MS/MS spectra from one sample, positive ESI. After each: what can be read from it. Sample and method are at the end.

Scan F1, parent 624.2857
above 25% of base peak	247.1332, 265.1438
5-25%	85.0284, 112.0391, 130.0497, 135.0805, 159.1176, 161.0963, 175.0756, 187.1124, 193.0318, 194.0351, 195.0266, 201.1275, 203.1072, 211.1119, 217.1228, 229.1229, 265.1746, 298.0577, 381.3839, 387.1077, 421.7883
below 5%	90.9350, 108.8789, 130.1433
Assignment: Ion formula probably C27H46NO15+. Retention time: 139 s.
Peak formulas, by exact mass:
  85.0284 = C4H5O2+
  135.0805 = C9H11O+
  161.0963 = C11H13O+
  175.0756 = C11H11O2+
  201.1275 = C14H17O+
  203.1072 = C13H15O2+
  211.1119 = C15H15O+
  217.1228 = C14H17O2+
  247.1332 = C15H19O3+
  265.1438 = C15H21O4+

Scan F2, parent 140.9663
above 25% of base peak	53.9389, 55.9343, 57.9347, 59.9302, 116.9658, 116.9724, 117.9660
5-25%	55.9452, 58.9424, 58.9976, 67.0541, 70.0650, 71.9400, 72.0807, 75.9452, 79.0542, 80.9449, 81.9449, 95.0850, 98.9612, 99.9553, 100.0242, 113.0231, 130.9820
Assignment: Reads as inorganic or metal-containing ion. Retention time: 64 s.

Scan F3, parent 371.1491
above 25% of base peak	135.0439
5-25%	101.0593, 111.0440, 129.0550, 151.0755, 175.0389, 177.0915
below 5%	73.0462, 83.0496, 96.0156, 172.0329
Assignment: Ion C21H23O6+, likely [M+H]+ of C21H22O6; structure open. Retention time: 65 s.
Candidates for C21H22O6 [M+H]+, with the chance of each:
  14% Kusunokinin, COc1ccc(CC2COC(=O)C2Cc2ccc3c(c2)OCO3)cc1OC
  14% Planinin, COc1ccc(C2OCC3C(c4ccc5c(c4)OCO5)OCC23)cc1OC
  72% something else
Peak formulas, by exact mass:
  83.0496 = C5H7O+
  101.0593 = C5H9O2+
  111.0440 = C6H7O2+
  129.0550 = C6H9O3+
  135.0439 = C8H7O2+
  151.0755 = C9H11O2+
  175.0389 = C10H7O3+
  177.0915 = C11H13O2+

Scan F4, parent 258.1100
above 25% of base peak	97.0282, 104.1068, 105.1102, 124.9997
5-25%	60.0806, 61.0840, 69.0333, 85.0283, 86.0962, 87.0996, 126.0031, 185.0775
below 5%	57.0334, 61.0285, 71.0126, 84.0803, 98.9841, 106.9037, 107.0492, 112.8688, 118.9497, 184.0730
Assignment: Ion formula C8H21NO6P+; adduct and structure open. Likely class: Glycerophospholipids. Retention time: 48 s.
Peak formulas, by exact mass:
  60.0806 = C3H10N+
  69.0333 = C4H5O+
  85.0283 = C4H5O2+
  86.0962 = C5H12N+
  97.0282 = C5H5O2+
  104.1068 = C5H14NO+
  124.9997 = C2H6O4P+

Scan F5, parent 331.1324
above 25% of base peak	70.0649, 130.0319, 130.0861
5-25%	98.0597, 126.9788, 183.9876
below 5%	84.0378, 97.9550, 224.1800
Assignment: Ion formula probably C14H23N2O5S+. Retention time: 100 s.
Peak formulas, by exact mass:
  70.0649 = C4H8N+
  98.0597 = C5H8NO+
  130.0319 = C5H8NOS+
  130.0861 = C6H12NO2+

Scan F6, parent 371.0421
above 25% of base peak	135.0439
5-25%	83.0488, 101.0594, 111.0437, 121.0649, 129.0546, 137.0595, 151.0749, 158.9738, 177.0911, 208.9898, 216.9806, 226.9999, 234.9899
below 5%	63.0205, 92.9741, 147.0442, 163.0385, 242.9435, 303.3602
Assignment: Formula candidates: C15H15O9S+, score 0.13. Precursor loses C6H10O5 to 208.9898. By mass alone: 137.0595 C8H9O2+, 129.0546 C6H9O3+, 121.0649 C8H9O+, 111.0437 C6H7O2+, 101.0594 C5H9O2+, 83.0488 C5H7O+. Retention time: 158 s.

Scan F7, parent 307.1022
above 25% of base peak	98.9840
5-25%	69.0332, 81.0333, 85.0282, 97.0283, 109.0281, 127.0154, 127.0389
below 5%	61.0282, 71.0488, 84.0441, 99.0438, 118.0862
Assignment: Ion formula C12H19O9+; adduct and structure open. This ion alone may not settle the call. Some main peaks are unassigned, so the spectrum may be mixed. Retention time: 51 s.

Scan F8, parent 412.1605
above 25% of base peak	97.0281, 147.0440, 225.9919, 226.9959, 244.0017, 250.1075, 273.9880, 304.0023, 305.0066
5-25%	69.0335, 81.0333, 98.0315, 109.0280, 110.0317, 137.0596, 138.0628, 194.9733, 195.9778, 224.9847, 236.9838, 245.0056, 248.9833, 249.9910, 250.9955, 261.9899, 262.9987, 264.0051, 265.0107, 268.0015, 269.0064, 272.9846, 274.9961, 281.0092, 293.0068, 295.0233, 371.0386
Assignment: Precursor loses C6H10O5 to 250.1075. By mass alone: 137.0596 C8H9O2+, 109.0280 C6H5O2+, 97.0281 C5H5O2+, 81.0333 C5H5O+, 69.0335 C4H5O+. Retention time: 142 s.

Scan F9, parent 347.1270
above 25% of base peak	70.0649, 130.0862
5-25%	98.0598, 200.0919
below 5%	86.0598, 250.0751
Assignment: Formula candidates: C14H23N2O6S+, score 0.60. If right, neutral C14H22N2O6S, [M+H]+. Under C14H23N2O6S+: fragment formulas: 200.0919 C9H14NO4+, 130.0862 C6H12NO2+, 98.0598 C5H8NO+, 70.0649 C4H8N+. Retention time: 58 s.

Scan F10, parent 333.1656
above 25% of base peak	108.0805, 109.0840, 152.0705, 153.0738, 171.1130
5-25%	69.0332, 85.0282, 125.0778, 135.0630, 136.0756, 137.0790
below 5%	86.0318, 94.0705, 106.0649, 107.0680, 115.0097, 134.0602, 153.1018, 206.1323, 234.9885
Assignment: Ion formula probably C14H25N2O7+. Retention time: 56 s.
Peak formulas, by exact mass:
  69.0332 = C4H5O+
  85.0282 = C4H5O2+
  106.0649 = C7H8N+
  108.0805 = C7H10N+
  136.0756 = C8H10NO+
  152.0705 = C8H10NO2+
  153.1018 = C8H13N2O+
  171.1130 = C8H15N2O2+

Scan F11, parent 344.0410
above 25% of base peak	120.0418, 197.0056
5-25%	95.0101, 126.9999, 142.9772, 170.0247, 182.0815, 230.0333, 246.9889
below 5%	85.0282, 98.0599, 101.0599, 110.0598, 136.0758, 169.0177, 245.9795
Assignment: Formula candidates: C11H15NNaO8S+, score 0.45. Retention time: 59 s.

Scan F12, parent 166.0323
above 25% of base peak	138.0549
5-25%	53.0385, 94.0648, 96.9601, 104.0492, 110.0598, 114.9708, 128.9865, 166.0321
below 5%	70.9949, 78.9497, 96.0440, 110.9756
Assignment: Ion formula probably C8H8NOS+. A better scan would help confirm this. Some main peaks are unassigned, so the spectrum may be mixed. Retention time: 77 s.

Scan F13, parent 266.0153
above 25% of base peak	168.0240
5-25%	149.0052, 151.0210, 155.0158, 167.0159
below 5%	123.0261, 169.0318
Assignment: Formula candidates: C8H12NO5S2+, score 0.45. Retention time: 84 s.

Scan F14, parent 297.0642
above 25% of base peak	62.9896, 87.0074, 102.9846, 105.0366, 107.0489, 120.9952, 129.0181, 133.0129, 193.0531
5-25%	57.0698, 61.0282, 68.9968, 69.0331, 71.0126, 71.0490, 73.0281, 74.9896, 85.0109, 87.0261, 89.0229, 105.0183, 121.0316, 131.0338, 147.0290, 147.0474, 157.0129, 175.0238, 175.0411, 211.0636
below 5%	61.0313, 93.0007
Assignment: Formula candidates: C10H17O8S+, score 0.82. Under C10H17O8S+: fragments: 211.0636 C7H15O5S+, 193.0531 C7H13O4S+, 175.0411 C7H11O3S+, 175.0238 C6H7O6+, 157.0129 C6H5O5+, 147.0474 C6H11O2S+, 147.0290 C5H7O5+, 133.0129 C4H5O5+, 131.0338 C5H7O4+, 129.0181 C5H5O4+, 121.0316 C4H9O2S+, 120.9952 C3H5O3S+, 107.0489 C7H7O+, 105.0366 C4H9OS+, 105.0183 C3H5O4+, 102.9846 C3H3O2S+, 93.0007 C2H5O2S+, 89.0229 C3H5O3+, 87.0261 C4H7S+, 87.0074 C3H3O3+, 85.0109 C4H5S+, 74.9896 C2H3OS+, 73.0281 C3H5O2+, 71.0490 C4H7O+, 71.0126 C3H3O2+, 69.0331 C4H5O+, 68.9968 C3HO2+, 62.9896 CH3OS+, 61.0282 C2H5O2+, 57.0698 C4H9+. Precursor loses C6H8O6 to 121.0316. Retention time: 74 s.

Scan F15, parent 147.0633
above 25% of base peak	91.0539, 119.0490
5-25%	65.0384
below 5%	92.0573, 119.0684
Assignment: Ion formula probably C9H8NO+. The selected precursor is its M+1 isotope peak. Retention time: 170 s.

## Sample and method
Species: Piper
MS platform: Orbitrap ID-X
Preparation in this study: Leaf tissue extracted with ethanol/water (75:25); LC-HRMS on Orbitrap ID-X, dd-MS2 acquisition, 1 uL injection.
Material: leaf
Extract: ethanol/water 75:25
Method: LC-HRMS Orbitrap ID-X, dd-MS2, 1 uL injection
Project: Piper Plants LC-HRMS Screening
Accession: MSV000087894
